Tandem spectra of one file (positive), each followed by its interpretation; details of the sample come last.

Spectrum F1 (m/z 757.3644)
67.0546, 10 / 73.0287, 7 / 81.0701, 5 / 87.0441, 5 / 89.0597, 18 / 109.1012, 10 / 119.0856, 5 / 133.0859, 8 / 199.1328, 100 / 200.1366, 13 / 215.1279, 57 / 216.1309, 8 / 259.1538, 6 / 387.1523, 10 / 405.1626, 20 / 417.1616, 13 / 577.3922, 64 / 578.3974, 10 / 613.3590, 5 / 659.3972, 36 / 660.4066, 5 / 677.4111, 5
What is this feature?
Low-mass fragments fit 109.1012 C8H13+, 89.0597 C4H9O2+, 81.0701 C6H9+, 73.0287 C3H5O2+, 67.0546 C5H7+. Elutes at 326 s.

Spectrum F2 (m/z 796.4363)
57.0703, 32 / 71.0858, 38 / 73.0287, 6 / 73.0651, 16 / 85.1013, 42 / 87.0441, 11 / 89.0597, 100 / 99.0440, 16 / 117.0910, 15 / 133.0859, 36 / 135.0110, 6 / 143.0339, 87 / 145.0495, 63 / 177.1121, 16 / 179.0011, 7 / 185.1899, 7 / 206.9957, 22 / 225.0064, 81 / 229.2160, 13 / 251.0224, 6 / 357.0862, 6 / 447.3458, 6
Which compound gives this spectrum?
Low-mass fragments fit 145.0495 C6H9O4+, 143.0339 C6H7O4+, 117.0910 C6H13O2+, 99.0440 C5H7O2+, 89.0597 C4H9O2+, 87.0441 C4H7O2+, 85.1013 C6H13+, 73.0651 C4H9O+, 73.0287 C3H5O2+, 71.0858 C5H11+, 57.0703 C4H9+. Elutes at 326 s.

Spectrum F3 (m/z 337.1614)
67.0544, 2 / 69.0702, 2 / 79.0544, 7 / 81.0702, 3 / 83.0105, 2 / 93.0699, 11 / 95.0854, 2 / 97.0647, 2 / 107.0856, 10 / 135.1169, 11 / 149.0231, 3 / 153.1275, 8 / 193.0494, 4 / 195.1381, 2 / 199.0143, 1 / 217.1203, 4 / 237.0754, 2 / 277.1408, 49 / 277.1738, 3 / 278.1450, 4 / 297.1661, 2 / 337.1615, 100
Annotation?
Ion C16H26NaO6+, likely [M+Na]+ of C16H26O6; structure open. (p = 0.73). Elutes at 327 s.
Structure candidates for C16H26O6 [M+Na]+, most likely first: CC(=O)OCC(C)C1CC(OC(C)=O)C(C)C1COC(C)=O: 0.24; CC(=O)OCC1(C)CCCC(OC(C)=O)C1(C)COC(C)=O: 0.11; CC(=O)OC1CC(C)(C(C)C)CC(OC(C)=O)C1OC(C)=O: 0.08; CC(=O)OCC(OC(C)=O)C(C)(C)C(C=C(C)C)OC(C)=O: 0.08; none of these: 0.49
Fragment ions: m/z 79.0544 C6H7+; m/z 81.0702 C6H9+; m/z 83.0105 C2H4NaO2+; m/z 93.0699 C7H9+; m/z 107.0856 C8H11+; m/z 135.1169 C10H15+; m/z 149.0231 C8H5O3+ (C8H21NaO3 lost); m/z 153.1275 C10H17O+ (C6H9NaO5 lost); m/z 217.1203 C12H18NaO2+ (C4H8O4 lost); m/z 277.1408 C14H22NaO4+ (C2H4O2 lost); m/z 337.1615 C16H26NaO6+ precursor

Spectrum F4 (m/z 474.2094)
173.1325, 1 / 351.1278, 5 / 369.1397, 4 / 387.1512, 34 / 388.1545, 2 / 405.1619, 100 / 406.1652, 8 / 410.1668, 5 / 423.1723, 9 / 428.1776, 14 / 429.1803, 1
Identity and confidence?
Candidate ion formulas, none certain: C18H37NO11P+, score 0.14. Elutes at 327 s.

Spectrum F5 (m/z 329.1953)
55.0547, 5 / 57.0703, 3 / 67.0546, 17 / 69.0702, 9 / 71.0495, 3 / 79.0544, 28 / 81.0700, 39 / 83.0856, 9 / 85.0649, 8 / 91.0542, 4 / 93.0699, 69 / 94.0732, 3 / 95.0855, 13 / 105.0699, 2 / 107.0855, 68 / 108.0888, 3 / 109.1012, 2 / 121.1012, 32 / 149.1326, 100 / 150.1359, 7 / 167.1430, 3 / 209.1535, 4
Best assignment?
Ion C17H29O6+, likely [M+H]+ of C17H28O6; structure open. (p = 0.87). Elutes at 327 s.
Fragment ions: m/z 55.0547 C4H7+; m/z 67.0546 C5H7+; m/z 69.0702 C5H9+; m/z 79.0544 C6H7+; m/z 81.0700 C6H9+; m/z 83.0856 C6H11+; m/z 85.0649 C5H9O+; m/z 91.0542 C7H7+; m/z 93.0699 C7H9+; m/z 95.0855 C7H11+; m/z 107.0855 C8H11+; m/z 121.1012 C9H13+; m/z 149.1326 C11H17+ (C6H12O6 lost); m/z 209.1535 C13H21O2+ (C4H8O4 lost)

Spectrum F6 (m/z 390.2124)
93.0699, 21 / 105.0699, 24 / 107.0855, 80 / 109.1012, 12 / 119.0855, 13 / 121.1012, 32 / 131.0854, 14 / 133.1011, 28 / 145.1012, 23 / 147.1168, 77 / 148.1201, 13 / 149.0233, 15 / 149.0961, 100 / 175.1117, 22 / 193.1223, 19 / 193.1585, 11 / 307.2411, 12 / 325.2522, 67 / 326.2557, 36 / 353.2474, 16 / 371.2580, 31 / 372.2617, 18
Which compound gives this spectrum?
Ion C18H32NO8+, likely [M+NH4]+ of C18H28O8; structure open. A better scan would help confirm this. (p = 0.92). Elutes at 328 s.
Fragment ions: m/z 93.0699 C7H9+; m/z 105.0699 C8H9+; m/z 107.0855 C8H11+; m/z 109.1012 C8H13+; m/z 119.0855 C9H11+; m/z 121.1012 C9H13+; m/z 131.0854 C10H11+; m/z 145.1012 C11H13+; m/z 147.1168 C11H15+; m/z 149.0233 C8H5O3+; m/z 149.0961 C10H13O+; m/z 175.1117 C12H15O+; m/z 193.1223 C12H17O2+ (C6H15NO6 lost); m/z 193.1585 C13H21O+ (C5H11NO7 lost)

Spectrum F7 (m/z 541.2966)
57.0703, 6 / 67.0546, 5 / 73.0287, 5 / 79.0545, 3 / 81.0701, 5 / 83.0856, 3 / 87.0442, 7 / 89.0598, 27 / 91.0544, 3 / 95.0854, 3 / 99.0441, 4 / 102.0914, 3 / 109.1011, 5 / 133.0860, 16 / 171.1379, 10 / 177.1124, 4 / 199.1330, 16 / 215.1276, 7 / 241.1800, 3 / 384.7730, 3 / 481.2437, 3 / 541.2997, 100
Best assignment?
Ion C26H46NaO10+, likely [M+Na]+ of C26H46O10; structure open. Another ion of the same compound would help confirm this. (p = 0.73). Elutes at 328 s.
Fragment ions: m/z 57.0703 C4H9+; m/z 67.0546 C5H7+; m/z 73.0287 C3H5O2+; m/z 79.0545 C6H7+; m/z 81.0701 C6H9+; m/z 83.0856 C6H11+; m/z 87.0442 C4H7O2+; m/z 89.0598 C4H9O2+; m/z 91.0544 C7H7+; m/z 95.0854 C7H11+; m/z 99.0441 C5H7O2+; m/z 109.1011 C8H13+; m/z 171.1379 C10H19O2+; m/z 177.1124 C8H17O4+; m/z 199.1330 C11H19O3+; m/z 215.1276 C11H19O4+; m/z 241.1800 C14H25O3+; m/z 541.2997 C26H46NaO10+ precursor

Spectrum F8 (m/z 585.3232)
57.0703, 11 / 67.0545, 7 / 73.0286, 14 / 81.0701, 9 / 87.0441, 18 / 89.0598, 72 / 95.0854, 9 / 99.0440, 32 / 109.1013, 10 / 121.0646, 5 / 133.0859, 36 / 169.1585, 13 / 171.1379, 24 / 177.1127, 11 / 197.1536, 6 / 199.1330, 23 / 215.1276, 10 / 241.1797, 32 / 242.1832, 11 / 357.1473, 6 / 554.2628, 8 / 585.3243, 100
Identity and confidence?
Ion formula probably C26H45N6O9+. This spectrum alone may not be enough to confirm it. (p = 0.62). Elutes at 328 s.
Fragment ions: m/z 57.0703 C4H9+; m/z 67.0545 C5H7+; m/z 73.0286 C3H5O2+; m/z 81.0701 C6H9+; m/z 87.0441 C4H7O2+; m/z 89.0598 C4H9O2+; m/z 95.0854 C7H11+; m/z 99.0440 C5H7O2+; m/z 109.1013 C8H13+; m/z 121.0646 C8H9O+; m/z 169.1585 C11H21O+; m/z 171.1379 C10H19O2+; m/z 197.1536 C12H21O2+; m/z 199.1330 C11H19O3+; m/z 215.1276 C11H19O4+; m/z 241.1797 C14H25O3+; m/z 585.3243 C26H45N6O9+ precursor

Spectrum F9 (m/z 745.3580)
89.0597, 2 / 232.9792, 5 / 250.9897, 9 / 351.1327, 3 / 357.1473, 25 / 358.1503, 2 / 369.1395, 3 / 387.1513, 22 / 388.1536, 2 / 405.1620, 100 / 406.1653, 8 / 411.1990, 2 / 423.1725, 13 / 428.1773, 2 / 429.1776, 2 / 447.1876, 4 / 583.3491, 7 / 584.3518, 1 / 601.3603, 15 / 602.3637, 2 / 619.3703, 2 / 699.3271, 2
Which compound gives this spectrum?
Unknown. Elutes at 329 s.

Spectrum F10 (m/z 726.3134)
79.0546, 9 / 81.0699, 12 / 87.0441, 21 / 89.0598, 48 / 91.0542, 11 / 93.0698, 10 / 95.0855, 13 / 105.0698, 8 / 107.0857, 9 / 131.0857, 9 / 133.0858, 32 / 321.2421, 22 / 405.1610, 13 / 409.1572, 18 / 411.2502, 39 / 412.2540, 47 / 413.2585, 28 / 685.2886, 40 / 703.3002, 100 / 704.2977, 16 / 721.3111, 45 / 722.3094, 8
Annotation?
Low-mass fragments fit 131.0857 C10H11+, 107.0857 C8H11+, 105.0698 C8H9+, 95.0855 C7H11+, 93.0698 C7H9+, 91.0542 C7H7+, 89.0598 C4H9O2+, 87.0441 C4H7O2+, 81.0699 C6H9+, 79.0546 C6H7+. Elutes at 329 s.

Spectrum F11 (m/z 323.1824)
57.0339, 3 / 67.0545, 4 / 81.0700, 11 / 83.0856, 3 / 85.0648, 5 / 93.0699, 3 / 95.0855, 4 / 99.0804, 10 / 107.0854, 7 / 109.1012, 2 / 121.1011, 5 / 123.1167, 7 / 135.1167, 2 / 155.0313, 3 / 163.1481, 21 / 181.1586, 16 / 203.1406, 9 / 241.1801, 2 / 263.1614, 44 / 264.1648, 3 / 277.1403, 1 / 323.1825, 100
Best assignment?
Ion C16H28NaO5+, likely [M+Na]+ of C16H28O5; structure open. (p = 0.78). Elutes at 330 s.
Fragment ions: m/z 57.0339 C3H5O+; m/z 67.0545 C5H7+; m/z 81.0700 C6H9+; m/z 83.0856 C6H11+; m/z 85.0648 C5H9O+; m/z 93.0699 C7H9+; m/z 95.0855 C7H11+; m/z 99.0804 C6H11O+; m/z 107.0854 C8H11+; m/z 109.1012 C8H13+; m/z 121.1011 C9H13+; m/z 123.1167 C9H15+; m/z 135.1167 C10H15+ (C6H13NaO5 lost); m/z 155.0313 C5H8NaO4+ (C11H20O lost); m/z 163.1481 C12H19+ (C4H9NaO5 lost); m/z 181.1586 C12H21O+ (C4H7NaO4 lost); m/z 203.1406 C12H20NaO+ (C4H8O4 lost); m/z 263.1614 C14H24NaO3+ (C2H4O2 lost); m/z 323.1825 C16H28NaO5+ precursor

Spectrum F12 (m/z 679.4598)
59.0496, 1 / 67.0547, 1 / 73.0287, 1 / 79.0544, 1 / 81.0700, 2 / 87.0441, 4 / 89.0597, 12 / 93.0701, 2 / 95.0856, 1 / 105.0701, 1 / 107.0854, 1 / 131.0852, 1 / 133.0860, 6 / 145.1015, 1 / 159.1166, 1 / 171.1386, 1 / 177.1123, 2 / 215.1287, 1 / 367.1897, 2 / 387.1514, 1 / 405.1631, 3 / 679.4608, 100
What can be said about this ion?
[M+Na]+ of C33H68O12; best candidate, uncertain: PPG (11), CC(O)COC(C)COC(C)COC(C)COC(C)COC(C)COC(C)COC(C)COC(C)COC(C)COC(C)CO. Another ion of the same compound would help confirm this. (p = 0.61). Elutes at 331 s.
Fragment ions: m/z 59.0496 C3H7O+; m/z 67.0547 C5H7+; m/z 73.0287 C3H5O2+; m/z 79.0544 C6H7+; m/z 81.0700 C6H9+; m/z 87.0441 C4H7O2+; m/z 89.0597 C4H9O2+; m/z 93.0701 C7H9+; m/z 95.0856 C7H11+; m/z 105.0701 C8H9+; m/z 107.0854 C8H11+; m/z 131.0852 C10H11+; m/z 145.1015 C11H13+; m/z 159.1166 C12H15+; m/z 171.1386 C10H19O2+; m/z 177.1123 C8H17O4+; m/z 215.1287 C11H19O4+; m/z 679.4608 C33H68NaO12+ precursor

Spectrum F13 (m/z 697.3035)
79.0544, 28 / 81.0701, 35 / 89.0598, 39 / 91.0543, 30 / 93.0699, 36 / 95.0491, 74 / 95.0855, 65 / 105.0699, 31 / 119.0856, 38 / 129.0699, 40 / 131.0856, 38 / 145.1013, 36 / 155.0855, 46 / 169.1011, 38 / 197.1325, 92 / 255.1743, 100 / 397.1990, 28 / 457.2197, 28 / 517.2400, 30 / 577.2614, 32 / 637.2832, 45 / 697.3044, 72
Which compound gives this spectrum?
Precursor loses C2H4O2 to 637.2832, C6H12O6 to 517.2400. Low-mass fragments fit 169.1011 C13H13+, 155.0855 C12H11+, 145.1013 C11H13+, 131.0856 C10H11+, 129.0699 C10H9+, 119.0856 C9H11+, 105.0699 C8H9+, 95.0855 C7H11+, 95.0491 C6H7O+, 93.0699 C7H9+, 91.0543 C7H7+, 89.0598 C4H9O2+, 81.0701 C6H9+, 79.0544 C6H7+. Candidate ion formulas, none certain: C27H54O18P+, score 0.27; C32H50NaO15+, score 0.14. Elutes at 332 s.

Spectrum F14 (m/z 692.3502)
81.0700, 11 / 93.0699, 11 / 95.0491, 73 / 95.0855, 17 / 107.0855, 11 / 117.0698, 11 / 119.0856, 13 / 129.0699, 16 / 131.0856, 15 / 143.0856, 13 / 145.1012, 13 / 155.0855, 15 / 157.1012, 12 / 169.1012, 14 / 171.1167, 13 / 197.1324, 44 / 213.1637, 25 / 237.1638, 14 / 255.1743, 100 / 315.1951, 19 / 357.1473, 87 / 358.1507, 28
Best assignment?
Low-mass fragments fit 171.1167 C13H15+, 169.1012 C13H13+, 157.1012 C12H13+, 155.0855 C12H11+, 145.1012 C11H13+, 143.0856 C11H11+, 131.0856 C10H11+, 129.0699 C10H9+, 119.0856 C9H11+, 117.0698 C9H9+, 107.0855 C8H11+, 95.0855 C7H11+, 95.0491 C6H7O+, 93.0699 C7H9+, 81.0700 C6H9+. Candidate ion formulas, none certain: C32H54NO15+, score 0.16. Elutes at 332 s.

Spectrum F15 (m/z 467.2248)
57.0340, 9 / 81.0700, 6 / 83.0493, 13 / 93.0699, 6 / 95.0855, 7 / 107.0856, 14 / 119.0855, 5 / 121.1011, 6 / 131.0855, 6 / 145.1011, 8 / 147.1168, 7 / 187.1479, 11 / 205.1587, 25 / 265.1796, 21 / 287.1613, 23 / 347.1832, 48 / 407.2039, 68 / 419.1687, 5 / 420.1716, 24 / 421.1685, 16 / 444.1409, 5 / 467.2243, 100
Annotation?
Ion C22H36NaO9+, likely [M+Na]+ of C22H36O9; structure open. (p = 0.87). Elutes at 332 s.
Fragment ions: m/z 57.0340 C3H5O+; m/z 81.0700 C6H9+; m/z 83.0493 C5H7O+; m/z 93.0699 C7H9+; m/z 95.0855 C7H11+; m/z 107.0856 C8H11+; m/z 119.0855 C9H11+; m/z 121.1011 C9H13+; m/z 131.0855 C10H11+; m/z 145.1011 C11H13+; m/z 147.1168 C11H15+; m/z 187.1479 C14H19+; m/z 205.1587 C14H21O+; m/z 265.1796 C16H25O3+; m/z 287.1613 C16H24NaO3+ (C6H12O6 lost); m/z 347.1832 C18H28NaO5+ (C4H8O4 lost); m/z 407.2039 C20H32NaO7+ (C2H4O2 lost); m/z 467.2243 C22H36NaO9+ precursor

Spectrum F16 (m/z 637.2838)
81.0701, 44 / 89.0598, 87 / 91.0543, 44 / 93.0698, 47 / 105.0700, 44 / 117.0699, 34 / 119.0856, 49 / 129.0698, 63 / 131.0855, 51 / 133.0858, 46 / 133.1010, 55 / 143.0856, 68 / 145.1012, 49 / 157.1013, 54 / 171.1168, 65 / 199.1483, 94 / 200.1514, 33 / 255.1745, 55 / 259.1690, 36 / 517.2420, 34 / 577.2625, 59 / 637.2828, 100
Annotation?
Ion formula probably C30H46NaO13+. (p = 0.56). Elutes at 332 s.
Fragment ions: m/z 81.0701 C6H9+; m/z 89.0598 C4H9O2+; m/z 91.0543 C7H7+; m/z 93.0698 C7H9+; m/z 105.0700 C8H9+; m/z 117.0699 C9H9+; m/z 119.0856 C9H11+; m/z 129.0698 C10H9+; m/z 131.0855 C10H11+; m/z 143.0856 C11H11+; m/z 145.1012 C11H13+; m/z 157.1013 C12H13+; m/z 171.1168 C13H15+; m/z 199.1483 C15H19+; m/z 255.1745 C18H23O+; m/z 259.1690 C17H23O2+; m/z 577.2625 C28H42NaO11+ (C2H4O2 lost); m/z 637.2828 C30H46NaO13+ precursor

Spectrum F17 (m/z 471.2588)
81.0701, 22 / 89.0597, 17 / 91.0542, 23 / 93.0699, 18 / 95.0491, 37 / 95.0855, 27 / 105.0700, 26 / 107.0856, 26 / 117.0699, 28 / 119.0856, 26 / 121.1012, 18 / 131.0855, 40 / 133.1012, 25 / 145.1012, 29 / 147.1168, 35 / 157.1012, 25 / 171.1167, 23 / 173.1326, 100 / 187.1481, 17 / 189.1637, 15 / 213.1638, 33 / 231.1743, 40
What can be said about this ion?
Ion formula probably C24H39O9+. (p = 0.62). Elutes at 332 s.
Fragment ions: m/z 81.0701 C6H9+; m/z 89.0597 C4H9O2+; m/z 91.0542 C7H7+; m/z 93.0699 C7H9+; m/z 95.0491 C6H7O+; m/z 95.0855 C7H11+; m/z 105.0700 C8H9+; m/z 107.0856 C8H11+; m/z 117.0699 C9H9+; m/z 119.0856 C9H11+; m/z 121.1012 C9H13+; m/z 131.0855 C10H11+; m/z 145.1012 C11H13+; m/z 147.1168 C11H15+; m/z 157.1012 C12H13+; m/z 171.1167 C13H15+; m/z 173.1326 C13H17+; m/z 187.1481 C14H19+; m/z 189.1637 C14H21+; m/z 213.1638 C16H21+; m/z 231.1743 C16H23O+

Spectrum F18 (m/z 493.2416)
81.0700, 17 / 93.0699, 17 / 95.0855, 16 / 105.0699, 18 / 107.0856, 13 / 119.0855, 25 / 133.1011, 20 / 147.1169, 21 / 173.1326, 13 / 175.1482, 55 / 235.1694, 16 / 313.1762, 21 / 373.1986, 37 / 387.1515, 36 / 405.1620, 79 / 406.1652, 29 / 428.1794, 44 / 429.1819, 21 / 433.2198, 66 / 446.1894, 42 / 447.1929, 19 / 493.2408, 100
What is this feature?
Ion C24H38NaO9+, likely [M+Na]+ of C24H38O9; structure open. (p = 0.90). Elutes at 333 s.
Fragment ions: m/z 81.0700 C6H9+; m/z 93.0699 C7H9+; m/z 95.0855 C7H11+; m/z 105.0699 C8H9+; m/z 107.0856 C8H11+; m/z 119.0855 C9H11+; m/z 147.1169 C11H15+; m/z 173.1326 C13H17+; m/z 175.1482 C13H19+; m/z 235.1694 C15H23O2+; m/z 313.1762 C18H26NaO3+ (C6H12O6 lost); m/z 373.1986 C20H30NaO5+ (C4H8O4 lost); m/z 433.2198 C22H34NaO7+ (C2H4O2 lost); m/z 493.2408 C24H38NaO9+ precursor

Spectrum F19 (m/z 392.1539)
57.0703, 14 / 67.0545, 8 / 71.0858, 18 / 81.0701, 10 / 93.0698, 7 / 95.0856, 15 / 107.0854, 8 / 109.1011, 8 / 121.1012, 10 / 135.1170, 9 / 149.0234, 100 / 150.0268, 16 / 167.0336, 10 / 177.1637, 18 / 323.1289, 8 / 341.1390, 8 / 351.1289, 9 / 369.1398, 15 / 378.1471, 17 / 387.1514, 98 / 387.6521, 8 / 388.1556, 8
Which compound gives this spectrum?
Low-mass fragments fit 135.1170 C10H15+, 121.1012 C9H13+, 109.1011 C8H13+, 107.0854 C8H11+, 95.0856 C7H11+, 93.0698 C7H9+, 81.0701 C6H9+, 71.0858 C5H11+, 67.0545 C5H7+, 57.0703 C4H9+. Elutes at 333 s.

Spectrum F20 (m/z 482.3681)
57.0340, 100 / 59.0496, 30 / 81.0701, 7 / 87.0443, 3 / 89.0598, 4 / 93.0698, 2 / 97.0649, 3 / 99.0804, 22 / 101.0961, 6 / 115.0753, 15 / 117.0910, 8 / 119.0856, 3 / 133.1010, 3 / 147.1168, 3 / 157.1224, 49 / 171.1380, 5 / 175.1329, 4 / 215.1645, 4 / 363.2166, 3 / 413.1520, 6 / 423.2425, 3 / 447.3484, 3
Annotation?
Ion C24H52NO8+, likely [M+NH4]+ of C24H48O8; structure open. (p = 0.88). Elutes at 334 s.
Structure candidates for C24H48O8 [M+NH4]+, most likely first: C=CCOCC(C)OCC(C)OCC(C)OCC(C)OCC(C)OCC(C)OCC(C)O (in silico): 0.10; 1,5,9,13,17,21,25,29-octaoxacyclodotriacontane, C1COCCCOCCCOCCCOCCCOCCCOCCCOCCCOC1: 0.08; none of these: 0.82
Fragment ions: m/z 57.0340 C3H5O+; m/z 59.0496 C3H7O+; m/z 81.0701 C6H9+; m/z 99.0804 C6H11O+; m/z 101.0961 C6H13O+; m/z 115.0753 C6H11O2+; m/z 117.0910 C6H13O2+; m/z 157.1224 C9H17O2+; m/z 171.1380 C10H19O2+; m/z 215.1645 C12H23O3+

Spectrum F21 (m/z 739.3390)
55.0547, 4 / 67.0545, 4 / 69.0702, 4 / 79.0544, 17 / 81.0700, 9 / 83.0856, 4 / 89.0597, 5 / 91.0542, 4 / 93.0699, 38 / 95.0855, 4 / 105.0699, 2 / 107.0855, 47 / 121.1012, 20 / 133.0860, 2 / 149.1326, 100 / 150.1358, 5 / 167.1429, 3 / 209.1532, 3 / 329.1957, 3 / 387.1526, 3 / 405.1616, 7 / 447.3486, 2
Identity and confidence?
Candidate ion formulas, none certain: C33H55O18+, score 0.76; C44H52O8P+, score 0.10. The first would be C33H54O18 as [M+H]+. Under C33H55O18+: assigned ions: 405.1616 C14H29O13+, 149.1326 C11H17+, 121.1012 C9H13+, 107.0855 C8H11+, 93.0699 C7H9+, 89.0597 C4H9O2+, 83.0856 C6H11+, 81.0700 C6H9+, 79.0544 C6H7+, 69.0702 C5H9+. Elutes at 334 s.

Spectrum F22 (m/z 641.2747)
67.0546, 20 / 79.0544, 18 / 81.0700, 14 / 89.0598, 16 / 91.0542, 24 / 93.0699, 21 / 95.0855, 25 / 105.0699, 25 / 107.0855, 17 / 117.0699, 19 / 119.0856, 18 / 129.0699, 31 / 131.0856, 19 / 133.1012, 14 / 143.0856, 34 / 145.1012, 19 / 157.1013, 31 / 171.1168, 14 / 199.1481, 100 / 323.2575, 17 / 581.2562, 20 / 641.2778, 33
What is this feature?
Candidate ion formulas, none certain: C38H41O9+, score 0.59; C26H45N2O16+, score 0.28. The first would be C38H40O9 as [M+H]+. Under C38H41O9+: assigned ions: 199.1481 C15H19+, 171.1168 C13H15+, 157.1013 C12H13+, 145.1012 C11H13+, 143.0856 C11H11+, 131.0856 C10H11+, 129.0699 C10H9+, 119.0856 C9H11+, 117.0699 C9H9+, 107.0855 C8H11+, 105.0699 C8H9+, 95.0855 C7H11+, 93.0699 C7H9+, 91.0542 C7H7+, 81.0700 C6H9+, 79.0544 C6H7+, 67.0546 C5H7+. Elutes at 335 s.

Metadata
Source: Homo sapiens
Mass spectrometer: Q Exactive
Study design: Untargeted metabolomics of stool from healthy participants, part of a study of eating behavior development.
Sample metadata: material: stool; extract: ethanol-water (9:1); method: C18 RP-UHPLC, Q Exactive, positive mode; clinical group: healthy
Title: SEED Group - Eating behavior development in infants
